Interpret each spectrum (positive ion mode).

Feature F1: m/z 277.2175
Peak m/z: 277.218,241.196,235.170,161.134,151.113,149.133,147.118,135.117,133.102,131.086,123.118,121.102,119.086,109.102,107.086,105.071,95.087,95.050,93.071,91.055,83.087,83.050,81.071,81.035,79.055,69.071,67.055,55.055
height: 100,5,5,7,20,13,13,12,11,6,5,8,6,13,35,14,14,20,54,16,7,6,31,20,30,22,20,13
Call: Composition C18H29O2+; not identified further. Likely class: Fatty Acyls. This scan alone may not settle the call. RT 295 s.

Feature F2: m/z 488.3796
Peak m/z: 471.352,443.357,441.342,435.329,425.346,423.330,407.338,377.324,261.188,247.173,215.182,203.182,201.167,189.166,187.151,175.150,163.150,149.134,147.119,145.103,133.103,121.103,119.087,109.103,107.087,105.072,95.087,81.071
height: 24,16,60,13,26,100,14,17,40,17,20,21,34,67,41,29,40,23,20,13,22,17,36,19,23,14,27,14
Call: Small ions: 163.150 C12H19+, 149.134 C11H17+, 133.103 C10H13+, 119.087 C9H11+, 107.087 C8H11+. RT 297 s.

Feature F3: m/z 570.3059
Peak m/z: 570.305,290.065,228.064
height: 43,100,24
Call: Ranked ion formulas (unconfirmed): C30H45NNaO8+ (score 0.11, explains 62%). RT 298 s.

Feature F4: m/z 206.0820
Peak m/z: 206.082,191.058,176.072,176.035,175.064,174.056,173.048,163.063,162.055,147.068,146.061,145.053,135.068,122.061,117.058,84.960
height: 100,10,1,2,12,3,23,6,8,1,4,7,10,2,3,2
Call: Ion C11H12NO3+, likely [M+H]+ of C11H11NO3; structure open. RT 299 s.

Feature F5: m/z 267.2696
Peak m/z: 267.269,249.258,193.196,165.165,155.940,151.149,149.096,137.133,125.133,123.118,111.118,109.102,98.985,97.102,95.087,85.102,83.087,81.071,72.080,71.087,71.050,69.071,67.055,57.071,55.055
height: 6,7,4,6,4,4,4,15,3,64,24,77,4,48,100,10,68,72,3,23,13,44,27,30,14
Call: Tentatively the lipid FOH 18:2 (C18H34O, [M+H]+). RT 304 s.

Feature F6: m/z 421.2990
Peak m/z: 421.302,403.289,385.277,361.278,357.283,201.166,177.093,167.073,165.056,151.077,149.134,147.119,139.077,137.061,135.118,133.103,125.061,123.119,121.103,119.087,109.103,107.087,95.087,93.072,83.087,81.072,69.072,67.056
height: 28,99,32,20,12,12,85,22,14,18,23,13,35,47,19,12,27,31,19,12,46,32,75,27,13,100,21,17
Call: Precursor loses H2O to 403.289, C2H4O2 to 361.278, CH2O2 + H2O to 357.283. Small ions: 139.077 C8H11O2+, 137.061 C8H9O2+, 125.061 C7H9O2+, 123.119 C9H15+, 109.103 C8H13+. RT 318 s.

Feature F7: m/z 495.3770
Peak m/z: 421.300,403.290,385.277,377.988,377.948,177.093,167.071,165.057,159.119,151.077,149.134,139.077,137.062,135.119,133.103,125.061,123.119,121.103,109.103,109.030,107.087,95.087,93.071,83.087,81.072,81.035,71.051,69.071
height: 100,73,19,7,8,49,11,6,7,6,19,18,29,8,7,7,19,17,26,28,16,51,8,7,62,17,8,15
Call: Small ions: 149.134 C11H17+, 109.103 C8H13+, 109.030 C6H5O2+, 107.087 C8H11+, 93.071 C7H9+. RT 318 s.

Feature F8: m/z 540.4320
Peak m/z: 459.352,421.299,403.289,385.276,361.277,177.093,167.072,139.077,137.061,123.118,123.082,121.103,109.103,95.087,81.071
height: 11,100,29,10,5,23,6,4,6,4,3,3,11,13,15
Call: Small ions: 109.103 C8H13+, 95.087 C7H11+, 81.071 C6H9+. RT 318 s.

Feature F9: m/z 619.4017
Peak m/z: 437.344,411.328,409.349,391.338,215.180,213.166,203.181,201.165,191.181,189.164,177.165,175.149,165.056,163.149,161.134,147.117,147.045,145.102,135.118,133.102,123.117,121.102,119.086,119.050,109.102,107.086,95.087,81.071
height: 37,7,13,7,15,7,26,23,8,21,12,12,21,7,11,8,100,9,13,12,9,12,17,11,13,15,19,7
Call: [M+H]+ of C39H54O6; a weak lead is 3-O-cis-Coumaroylmaslinic acid, CC1(C)CCC2(C(=O)O)CCC3(C)C(=CCC4C5(C)CC(O)C(OC(=O)C=Cc6ccc(O)cc6)C(C)(C)C5CCC43C)C2C1 or something close to it. Likely class: Prenol lipids. RT 322 s.
Structure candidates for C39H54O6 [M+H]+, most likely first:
3-O-cis-Coumaroylmaslinic acid, CC1(C)CCC2(C(=O)O)CCC3(C)C(=CCC4C5(C)CC(O)C(OC(=O)C=Cc6ccc(O)cc6)C(C)(C)C5CCC43C)C2C1 (17%)
CC1CCC2(C(=O)O)CCC3(C)C(=CCC4C5(C)CC(O)C(OC(=O)C=Cc6ccc(O)cc6)C(C)(C)C5CCC43C)C2C1C (9%)
not listed (74%)

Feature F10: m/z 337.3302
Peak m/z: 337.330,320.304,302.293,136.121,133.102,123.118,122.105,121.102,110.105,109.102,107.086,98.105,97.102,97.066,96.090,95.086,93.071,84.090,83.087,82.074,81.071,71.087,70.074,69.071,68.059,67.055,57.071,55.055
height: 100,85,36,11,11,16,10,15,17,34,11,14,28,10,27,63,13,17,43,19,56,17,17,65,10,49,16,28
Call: Ranked ion formulas (unconfirmed): C18H42N4Na+ (score 0.43, explains 71%). Precursor loses NH3 to 320.304, H2O + NH3 to 302.293. Small ions: 95.086 C7H11+, 83.087 C6H11+, 81.071 C6H9+, 69.071 C5H9+, 67.055 C5H7+. RT 330 s.

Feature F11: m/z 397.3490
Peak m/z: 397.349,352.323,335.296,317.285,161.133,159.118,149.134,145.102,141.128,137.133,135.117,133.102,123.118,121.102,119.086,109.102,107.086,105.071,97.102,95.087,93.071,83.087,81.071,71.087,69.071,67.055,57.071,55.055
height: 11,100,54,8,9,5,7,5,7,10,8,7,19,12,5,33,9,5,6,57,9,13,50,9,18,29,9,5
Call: Best ion formula, uncertain: C28H45O+. RT 339 s.
Structure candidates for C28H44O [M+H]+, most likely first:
Vitamin D2, C=C1CCC(O)CC1=CC=C1CCCC2(C)C1CCC2C(C)C=CC(C)C(C)C (20%)
not listed (80%)

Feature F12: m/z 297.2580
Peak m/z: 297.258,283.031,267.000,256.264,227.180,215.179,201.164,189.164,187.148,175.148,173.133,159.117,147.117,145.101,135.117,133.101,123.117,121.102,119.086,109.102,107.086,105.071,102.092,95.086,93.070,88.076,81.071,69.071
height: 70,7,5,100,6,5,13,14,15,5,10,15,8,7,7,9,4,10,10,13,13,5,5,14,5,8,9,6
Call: Composition C22H33+; not identified further. Another ion of the same compound would help confirm this. RT 351 s.

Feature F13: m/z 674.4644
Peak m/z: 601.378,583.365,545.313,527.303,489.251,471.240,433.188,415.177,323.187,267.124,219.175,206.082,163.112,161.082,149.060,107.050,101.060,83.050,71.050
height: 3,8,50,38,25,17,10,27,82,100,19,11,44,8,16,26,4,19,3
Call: Assigned ions: 323.187 C18H27O5+, 267.124 C14H19O5+. Likely CC(C)(C)c1cc(CCC(=O)OCC(CO)(CO)COC(=O)CCc2cc(C(C)(C)C)c(O)c(C(C)(C)C)c2)cc(C(C)(C)C)c1O (C39H60O8, [M+NH4]+). Likely class: Benzene and substituted derivatives. RT 361 s.
Structure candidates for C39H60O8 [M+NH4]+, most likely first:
CC(C)(C)c1cc(CCC(=O)OCC(CO)(CO)COC(=O)CCc2cc(C(C)(C)C)c(O)c(C(C)(C)C)c2)cc(C(C)(C)C)c1O (77%)
not listed (23%)

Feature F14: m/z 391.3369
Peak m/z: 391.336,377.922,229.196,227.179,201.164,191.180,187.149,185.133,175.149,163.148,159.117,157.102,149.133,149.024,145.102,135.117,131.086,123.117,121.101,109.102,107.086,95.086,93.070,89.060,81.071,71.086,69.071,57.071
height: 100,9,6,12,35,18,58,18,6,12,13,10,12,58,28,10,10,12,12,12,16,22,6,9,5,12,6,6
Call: Best ion formula, uncertain: C29H43+. Another ion of the same compound would help confirm this. RT 367 s.

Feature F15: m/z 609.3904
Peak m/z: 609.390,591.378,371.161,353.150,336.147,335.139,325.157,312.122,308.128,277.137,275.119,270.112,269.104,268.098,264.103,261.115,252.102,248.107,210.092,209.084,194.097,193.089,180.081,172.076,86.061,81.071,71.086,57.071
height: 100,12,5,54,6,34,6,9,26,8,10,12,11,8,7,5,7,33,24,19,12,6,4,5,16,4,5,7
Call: Ranked ion formulas (unconfirmed): C36H53N2O6+ (score 0.33, explains 96%). Small ions: 86.061 C4H8NO+, 81.071 C6H9+, 71.086 C5H11+, 57.071 C4H9+. RT 367 s.

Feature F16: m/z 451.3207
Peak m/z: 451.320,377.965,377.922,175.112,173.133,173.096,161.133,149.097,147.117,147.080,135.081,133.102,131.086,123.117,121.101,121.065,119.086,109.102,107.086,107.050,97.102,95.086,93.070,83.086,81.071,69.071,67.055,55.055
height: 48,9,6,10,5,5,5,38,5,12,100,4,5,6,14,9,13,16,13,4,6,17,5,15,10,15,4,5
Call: Main product ions: 149.097 C10H13O+, 135.081 C9H11O+, 95.086 C7H11+. Best ion formula, uncertain: C30H43O3+. RT 385 s.

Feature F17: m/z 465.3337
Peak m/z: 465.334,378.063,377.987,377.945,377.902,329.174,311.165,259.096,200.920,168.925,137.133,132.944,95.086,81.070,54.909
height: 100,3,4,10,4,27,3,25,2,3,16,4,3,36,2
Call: Small ions: 137.133 C10H17+, 95.086 C7H11+, 81.070 C6H9+. RT 405 s.

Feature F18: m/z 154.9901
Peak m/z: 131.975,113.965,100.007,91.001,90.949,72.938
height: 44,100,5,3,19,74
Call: Likely inorganic or metal-containing ion. RT 408 s.

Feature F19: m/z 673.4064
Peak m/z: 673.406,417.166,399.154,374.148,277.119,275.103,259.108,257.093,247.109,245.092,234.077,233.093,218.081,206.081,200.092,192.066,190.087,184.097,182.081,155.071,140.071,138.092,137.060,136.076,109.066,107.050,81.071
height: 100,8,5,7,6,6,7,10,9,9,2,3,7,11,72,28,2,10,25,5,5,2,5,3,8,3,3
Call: Ranked ion formulas (unconfirmed): C37H57N2O9+ (score 0.19, explains 100%). RT 410 s.

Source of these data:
Species: Tabernaemontana coffeoides
MS platform: Q Exactive
Preparation in this study: Leaves extracted with 100% ethyl acetate, C18 solid phase extraction, reverse phase C18 LC-MS on Q Exactive, positive electrospray ionization.
Extract: ethyl acetate (100%)
Method: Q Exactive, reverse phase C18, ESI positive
Material: leaves
Project: sdiv ecometabolomics toydataset
